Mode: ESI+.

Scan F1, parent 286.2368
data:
- {mz: 52.0269, int: 14}
- {mz: 54.0318, int: 13}
- {mz: 55.0543, int: 100, ann: "C4H7+"}
- {mz: 57.0690, int: 33, ann: "C4H9+"}
- {mz: 67.0556, int: 21, ann: "C5H7+"}
- {mz: 77.0378, int: 22, ann: "C6H5+"}
- {mz: 79.0527, int: 26, ann: "C6H7+"}
- {mz: 90.0323, int: 15, ann: "C6H4N+"}
- {mz: 91.0535, int: 14, ann: "C7H7+"}
- {mz: 117.0530, int: 14, ann: "C5H9O3+"}
Annotation: Tentative composition C16H32NO3+. (p = 0.57). tR 101 s.

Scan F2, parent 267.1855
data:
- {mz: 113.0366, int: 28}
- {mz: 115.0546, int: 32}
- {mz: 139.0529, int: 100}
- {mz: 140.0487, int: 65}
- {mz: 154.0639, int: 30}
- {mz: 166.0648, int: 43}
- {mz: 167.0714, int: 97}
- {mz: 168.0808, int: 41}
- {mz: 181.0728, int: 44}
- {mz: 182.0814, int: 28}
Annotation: Likely calcium adduct ion: CaC14H29NO+. (p = 0.55). tR 105 s.

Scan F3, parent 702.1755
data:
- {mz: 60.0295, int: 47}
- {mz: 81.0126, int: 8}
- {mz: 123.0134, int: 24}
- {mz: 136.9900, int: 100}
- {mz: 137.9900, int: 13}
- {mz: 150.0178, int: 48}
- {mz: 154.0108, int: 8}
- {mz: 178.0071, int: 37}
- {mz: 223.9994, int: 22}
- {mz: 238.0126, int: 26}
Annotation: Tentative composition C31H32N3O16+. A better scan would help confirm this. Some main peaks are unassigned, so the spectrum may be mixed. tR 95 s.

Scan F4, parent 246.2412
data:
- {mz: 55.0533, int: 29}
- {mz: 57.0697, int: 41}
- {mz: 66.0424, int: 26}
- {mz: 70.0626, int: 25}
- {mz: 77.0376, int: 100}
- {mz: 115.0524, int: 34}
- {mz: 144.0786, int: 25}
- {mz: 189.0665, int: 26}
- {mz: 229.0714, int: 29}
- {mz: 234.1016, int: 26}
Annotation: Tentative composition C14H32NO2+. A better scan would help confirm this. Some main peaks are unassigned, so the spectrum may be mixed. tR 102 s.

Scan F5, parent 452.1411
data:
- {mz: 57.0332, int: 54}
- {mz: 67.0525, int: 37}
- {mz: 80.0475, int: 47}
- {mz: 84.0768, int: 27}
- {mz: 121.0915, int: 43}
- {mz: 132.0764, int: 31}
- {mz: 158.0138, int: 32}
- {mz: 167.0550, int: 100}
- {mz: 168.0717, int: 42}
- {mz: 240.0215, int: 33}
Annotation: Fragments with one fitting formula: 57.0332 C3H5O+. tR 103 s.

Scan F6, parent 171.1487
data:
- {mz: 51.0212, int: 10, ann: "C4H3+"}
- {mz: 53.0371, int: 100, ann: "C4H5+"}
- {mz: 55.0177, int: 53, ann: "C3H3O+"}
- {mz: 55.0518, int: 94}
- {mz: 56.0165, int: 79}
- {mz: 65.0349, int: 27}
- {mz: 72.0438, int: 87, ann: "C3H6NO+ loss of C6H13N"}
- {mz: 77.0380, int: 74, ann: "C6H5+ loss of C3H14N2O"}
- {mz: 79.0495, int: 36}
- {mz: 89.0333, int: 11}
Annotation: Likely formula C9H18N2O ([M+H]+, ion C9H19N2O+). (p = 0.74). tR 96 s.
Ranked candidates for C9H18N2O [M+H]+: 5-(2,2-dimethylhydrazinyl)hept-4-en-3-one, CCC(=O)C=C(CC)NN(C)C, p=0.12 | 3-Cyclohexyl-1,1-dimethylurea, CN(C)C(=O)NC1CCCCC1, p=0.04 | other, p=0.84

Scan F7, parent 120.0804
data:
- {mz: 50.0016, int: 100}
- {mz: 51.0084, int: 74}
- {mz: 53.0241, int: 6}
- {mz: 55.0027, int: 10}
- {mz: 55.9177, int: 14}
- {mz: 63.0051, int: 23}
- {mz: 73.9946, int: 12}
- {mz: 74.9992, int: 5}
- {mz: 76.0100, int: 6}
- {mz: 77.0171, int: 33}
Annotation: Tentative composition C8H10N+. A better scan would help confirm this. Some main peaks are unassigned, so the spectrum may be mixed. tR 94 s.

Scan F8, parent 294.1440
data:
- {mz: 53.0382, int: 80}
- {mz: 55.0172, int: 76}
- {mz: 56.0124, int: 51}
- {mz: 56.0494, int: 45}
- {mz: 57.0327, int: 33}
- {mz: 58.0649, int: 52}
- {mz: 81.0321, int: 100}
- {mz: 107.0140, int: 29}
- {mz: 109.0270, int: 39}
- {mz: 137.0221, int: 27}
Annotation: Ranked ion formulas (unconfirmed): C14H20N3O4+, score 0.45. Fragments with one fitting formula: 58.0649 C3H8N+, 57.0327 C3H5O+, 56.0494 C3H6N+, 56.0124 C2H2NO+, 55.0172 C3H3O+. tR 104 s.

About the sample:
Organism or sample type: Antarctic bacteria
Acquired on: Agilent QTOF
Treatment: lipopolysaccharide (LPS)
Medium: IMA
Study: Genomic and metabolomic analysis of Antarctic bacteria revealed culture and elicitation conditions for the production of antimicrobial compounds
Keywords: Metabolome, Antarctic, Bacteria
